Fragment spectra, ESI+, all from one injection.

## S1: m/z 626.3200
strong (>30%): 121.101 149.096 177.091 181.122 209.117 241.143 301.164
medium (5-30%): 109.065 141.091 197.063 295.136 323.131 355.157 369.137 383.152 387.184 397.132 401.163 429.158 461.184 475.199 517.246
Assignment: Low-mass fragments fit 149.096 C10H13O+, 141.091 C8H13O2+, 121.101 C9H13+, 109.065 C7H9O+. No confident formula. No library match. Observed at 310 s.

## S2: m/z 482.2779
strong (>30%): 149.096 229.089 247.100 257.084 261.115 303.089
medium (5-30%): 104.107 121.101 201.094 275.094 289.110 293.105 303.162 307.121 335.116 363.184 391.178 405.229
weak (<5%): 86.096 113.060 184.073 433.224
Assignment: Low-mass fragments fit 149.096 C10H13O+, 121.101 C9H13+, 104.107 C5H14NO+. No confident formula. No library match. Observed at 313 s.

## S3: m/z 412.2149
strong (>30%): 81.070 [C6H9+] 137.132 [C10H17+]
medium (5-30%): 95.085 [C7H11+] 213.058 [C10H13O3S+] 371.162
weak (<5%): 79.054
Assignment: Best ion formula, uncertain: C21H34NO5S+. Observed at 314 s.

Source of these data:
Organism or sample type: Homo sapiens
Mass spectrometer: Q Exactive
Method: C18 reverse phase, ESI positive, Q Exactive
Extract: methanol-water (1:1)
Material: tooth powder
Clinical group: no disease reported
Study: phase2 1000 teeth
Accession: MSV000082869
